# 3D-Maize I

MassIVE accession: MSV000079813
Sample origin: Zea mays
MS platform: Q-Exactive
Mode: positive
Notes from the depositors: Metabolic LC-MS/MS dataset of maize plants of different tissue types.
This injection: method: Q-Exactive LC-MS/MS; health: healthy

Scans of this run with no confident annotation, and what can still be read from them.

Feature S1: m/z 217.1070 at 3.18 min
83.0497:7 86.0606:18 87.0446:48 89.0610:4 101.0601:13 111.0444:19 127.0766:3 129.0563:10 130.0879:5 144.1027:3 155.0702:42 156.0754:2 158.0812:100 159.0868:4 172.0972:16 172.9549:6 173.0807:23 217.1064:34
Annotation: Tentative composition C10H17O5+. Possibly formed in the source.

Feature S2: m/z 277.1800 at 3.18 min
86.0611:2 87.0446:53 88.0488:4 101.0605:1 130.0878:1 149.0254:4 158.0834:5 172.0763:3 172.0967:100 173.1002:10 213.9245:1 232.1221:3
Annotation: Ion formula C17H25O3+; adduct and structure open. Possibly formed in the source. Some main peaks are unassigned, so the spectrum may be mixed.

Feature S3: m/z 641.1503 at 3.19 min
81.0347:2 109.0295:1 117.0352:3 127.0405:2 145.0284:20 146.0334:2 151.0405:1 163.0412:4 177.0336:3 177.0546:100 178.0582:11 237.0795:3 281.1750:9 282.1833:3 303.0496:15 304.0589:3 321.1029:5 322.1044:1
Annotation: Tentatively Quercetin-3-O-(6"-feruloyl)-.beta.-galactopyranoside, COc1cc(C=CC(=O)OCC2OC(Oc3c(-c4ccc(O)c(O)c4)oc4cc(O)cc(O)c4c3=O)C(O)C(O)C2O)ccc1O or a related isomer (C31H28O15, [M+H]+). Class: Flavonoids.
Ranked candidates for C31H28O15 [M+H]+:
  Quercetin-3-O-(6"-feruloyl)-.beta.-galactopyranoside, COc1cc(C=CC(=O)OCC2OC(Oc3c(-c4ccc(O)c(O)c4)oc4cc(O)cc(O)c4c3=O)C(O)C(O)C2O)ccc1O: 0.15
  none of these: 0.85

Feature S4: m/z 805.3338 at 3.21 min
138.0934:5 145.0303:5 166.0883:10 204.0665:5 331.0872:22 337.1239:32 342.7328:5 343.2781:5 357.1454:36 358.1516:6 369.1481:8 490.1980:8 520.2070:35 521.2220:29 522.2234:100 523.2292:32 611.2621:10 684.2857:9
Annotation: Likely formula C41H48N4O13 ([M+H]+, ion C41H49N4O13+). Class: Tetrapyrroles and derivatives. A better scan would help confirm this.

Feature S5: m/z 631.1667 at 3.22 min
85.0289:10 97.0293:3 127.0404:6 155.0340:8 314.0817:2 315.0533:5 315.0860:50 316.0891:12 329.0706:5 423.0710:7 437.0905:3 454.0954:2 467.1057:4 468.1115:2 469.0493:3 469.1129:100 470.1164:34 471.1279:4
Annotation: Losses from the precursor: C6H10O5 to 469.1129. Assigned ions: 469.1129 C24H21O10+, 423.0710 C22H15O9+, 329.0706 C10H17O12+, 315.0860 C17H15O6+, 155.0340 C7H7O4+, 85.0289 C4H5O2+. Tentative composition C30H31O15+.

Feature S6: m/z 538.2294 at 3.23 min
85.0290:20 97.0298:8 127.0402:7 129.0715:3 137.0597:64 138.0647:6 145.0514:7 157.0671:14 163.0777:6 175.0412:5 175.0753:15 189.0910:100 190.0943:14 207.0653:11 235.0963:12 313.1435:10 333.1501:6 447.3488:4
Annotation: Main product ions: 189.0910 C12H13O2+, 175.0753 C11H11O2+, 137.0597 C8H9O2+, 85.0290 C4H5O2+. Tentatively Matairesinoside, COc1cc(CC2COC(=O)C2Cc2ccc(OC3OC(CO)C(O)C(O)C3O)c(OC)c2)ccc1O or a related isomer (C26H32O11, [M+NH4]+).
Ranked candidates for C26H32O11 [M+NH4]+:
  Symplocosin, COc1cc(C2OCC3C(c4ccc(OC5OC(CO)C(O)C(O)C5O)c(OC)c4)OCC23)ccc1O: 0.19
  Matairesinoside, COc1cc(CC2COC(=O)C2Cc2ccc(OC3OC(CO)C(O)C(O)C3O)c(OC)c2)ccc1O: 0.11
  Styraxlignolide d, COc1cc(CC2C(=O)OCC2Cc2ccc(OC3OC(CO)C(O)C(O)C3O)c(OC)c2)ccc1O: 0.05
  none of these: 0.65

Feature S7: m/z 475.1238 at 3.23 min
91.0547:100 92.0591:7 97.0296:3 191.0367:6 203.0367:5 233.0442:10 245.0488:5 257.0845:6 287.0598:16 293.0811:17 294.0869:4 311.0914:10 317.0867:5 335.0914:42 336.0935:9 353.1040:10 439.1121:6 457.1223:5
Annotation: Tentative composition C23H23O11+.

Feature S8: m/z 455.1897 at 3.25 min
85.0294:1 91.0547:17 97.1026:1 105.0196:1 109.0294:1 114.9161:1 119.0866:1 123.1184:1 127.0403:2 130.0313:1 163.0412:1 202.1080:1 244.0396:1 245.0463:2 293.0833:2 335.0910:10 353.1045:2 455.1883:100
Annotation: [M+Na]+ of C20H32O10; best candidate, uncertain: 1,4,7,14,17,20-hexaoxacyclohexacosane-8,13,21,26-tetrone, O=C1CCCCC(=O)OCCOCCOC(=O)CCCCC(=O)OCCOCCO1. Class: Carboxylic acids and derivatives. Another ion of the same compound would help confirm this.

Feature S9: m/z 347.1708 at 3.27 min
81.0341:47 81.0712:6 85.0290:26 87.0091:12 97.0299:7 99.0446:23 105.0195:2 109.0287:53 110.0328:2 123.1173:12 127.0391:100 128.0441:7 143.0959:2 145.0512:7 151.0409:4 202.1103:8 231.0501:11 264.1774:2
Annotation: Small ions: 123.1173 C9H15+, 109.0287 C6H5O2+, 99.0446 C5H7O2+, 85.0290 C4H5O2+, 81.0341 C5H5O+. Ranked ion formulas (unconfirmed): C17H23N4O4+, score 0.24.

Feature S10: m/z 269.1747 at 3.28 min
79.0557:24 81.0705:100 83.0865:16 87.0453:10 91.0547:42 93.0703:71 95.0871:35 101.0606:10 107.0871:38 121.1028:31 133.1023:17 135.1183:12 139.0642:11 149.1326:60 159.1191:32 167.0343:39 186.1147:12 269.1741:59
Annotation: Tentative composition C15H25O4+. A better scan would help confirm this.

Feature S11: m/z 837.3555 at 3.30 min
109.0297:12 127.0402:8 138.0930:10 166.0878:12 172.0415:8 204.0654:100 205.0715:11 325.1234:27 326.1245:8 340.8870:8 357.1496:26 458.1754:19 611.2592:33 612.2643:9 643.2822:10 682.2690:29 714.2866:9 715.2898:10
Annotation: No confident match or formula.

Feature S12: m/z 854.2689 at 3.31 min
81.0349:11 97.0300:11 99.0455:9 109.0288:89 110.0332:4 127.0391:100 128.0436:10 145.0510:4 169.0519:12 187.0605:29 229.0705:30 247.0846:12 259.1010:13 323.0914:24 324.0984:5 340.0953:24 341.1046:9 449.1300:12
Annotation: Tentative composition C38H48NO21+.

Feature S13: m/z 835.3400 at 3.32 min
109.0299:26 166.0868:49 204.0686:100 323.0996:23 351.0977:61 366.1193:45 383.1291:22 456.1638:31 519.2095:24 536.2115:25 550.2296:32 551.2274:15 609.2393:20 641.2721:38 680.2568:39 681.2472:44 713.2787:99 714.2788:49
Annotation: Tentative composition C42H51N4O14+. A better scan would help confirm this.

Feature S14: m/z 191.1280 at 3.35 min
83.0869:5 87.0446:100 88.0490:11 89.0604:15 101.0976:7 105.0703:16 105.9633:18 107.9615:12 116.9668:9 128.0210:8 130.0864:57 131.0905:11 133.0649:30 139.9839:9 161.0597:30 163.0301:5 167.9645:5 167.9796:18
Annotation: Likely formula C9H18O4 ([M+H]+, ion C9H19O4+). Some main peaks are unassigned, so the spectrum may be mixed.

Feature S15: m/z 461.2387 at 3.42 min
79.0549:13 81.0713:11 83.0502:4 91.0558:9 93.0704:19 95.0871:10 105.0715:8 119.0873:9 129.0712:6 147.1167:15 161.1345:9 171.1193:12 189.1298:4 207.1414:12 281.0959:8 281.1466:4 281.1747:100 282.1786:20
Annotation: Losses from the precursor: C6H12O6 to 281.1747. Tentative composition C22H37O10+. Another ion of the same compound would help confirm this.

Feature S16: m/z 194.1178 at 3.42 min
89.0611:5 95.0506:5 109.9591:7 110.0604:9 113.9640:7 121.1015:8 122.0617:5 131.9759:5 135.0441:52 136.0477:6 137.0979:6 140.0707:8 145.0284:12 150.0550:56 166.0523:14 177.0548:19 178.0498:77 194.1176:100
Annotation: Losses from the precursor: C3H9N to 135.0441. Tentative composition C11H16NO2+.

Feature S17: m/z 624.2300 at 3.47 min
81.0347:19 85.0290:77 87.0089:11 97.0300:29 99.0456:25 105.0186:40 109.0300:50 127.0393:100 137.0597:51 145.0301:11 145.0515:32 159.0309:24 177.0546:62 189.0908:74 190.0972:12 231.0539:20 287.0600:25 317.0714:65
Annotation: Small ions: 127.0393 C6H7O3+, 105.0186 C3H5O4+, 85.0290 C4H5O2+.

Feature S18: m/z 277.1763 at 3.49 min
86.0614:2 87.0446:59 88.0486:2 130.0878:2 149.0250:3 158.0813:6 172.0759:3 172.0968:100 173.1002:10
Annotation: Tentative composition C12H25N2O5+.

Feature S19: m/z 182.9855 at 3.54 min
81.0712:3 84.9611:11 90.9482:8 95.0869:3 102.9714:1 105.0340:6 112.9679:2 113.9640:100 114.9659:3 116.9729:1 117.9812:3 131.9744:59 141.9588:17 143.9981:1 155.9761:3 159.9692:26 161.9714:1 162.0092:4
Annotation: Likely inorganic or metal-containing ion.

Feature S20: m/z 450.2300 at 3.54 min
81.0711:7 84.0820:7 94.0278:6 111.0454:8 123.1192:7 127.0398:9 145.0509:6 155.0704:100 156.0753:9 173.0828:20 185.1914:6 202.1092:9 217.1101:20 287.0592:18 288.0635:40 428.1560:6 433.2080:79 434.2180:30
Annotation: Small ions: 127.0398 C6H7O3+.

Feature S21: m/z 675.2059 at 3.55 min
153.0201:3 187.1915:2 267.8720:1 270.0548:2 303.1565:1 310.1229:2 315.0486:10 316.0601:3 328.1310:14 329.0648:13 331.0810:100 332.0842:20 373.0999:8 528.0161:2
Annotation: Tentative composition C36H35O13+.

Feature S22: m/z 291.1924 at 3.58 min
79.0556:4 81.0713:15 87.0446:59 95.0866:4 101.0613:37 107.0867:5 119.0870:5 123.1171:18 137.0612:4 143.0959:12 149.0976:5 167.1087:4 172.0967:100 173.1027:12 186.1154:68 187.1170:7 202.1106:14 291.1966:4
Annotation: Small ions: 123.1171 C9H15+, 87.0446 C4H7O2+.

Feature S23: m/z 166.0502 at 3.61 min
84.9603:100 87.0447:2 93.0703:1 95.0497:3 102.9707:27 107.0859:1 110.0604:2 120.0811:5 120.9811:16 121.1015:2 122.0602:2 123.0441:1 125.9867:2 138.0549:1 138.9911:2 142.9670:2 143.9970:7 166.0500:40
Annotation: Reads as calcium adduct ion (CaC2H12N3O3+).

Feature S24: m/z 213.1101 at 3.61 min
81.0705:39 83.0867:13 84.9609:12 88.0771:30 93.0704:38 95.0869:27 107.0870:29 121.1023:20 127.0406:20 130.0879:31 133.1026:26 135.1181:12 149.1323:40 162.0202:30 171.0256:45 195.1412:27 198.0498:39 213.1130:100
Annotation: No annotation.

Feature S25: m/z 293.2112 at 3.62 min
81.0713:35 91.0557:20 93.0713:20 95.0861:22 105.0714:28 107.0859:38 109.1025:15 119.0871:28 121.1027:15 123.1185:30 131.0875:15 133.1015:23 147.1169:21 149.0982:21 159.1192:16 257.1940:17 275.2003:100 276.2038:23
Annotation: Losses from the precursor: H2O to 275.2003. Ion formula C18H29O3+; adduct and structure open. A better scan would help confirm this.
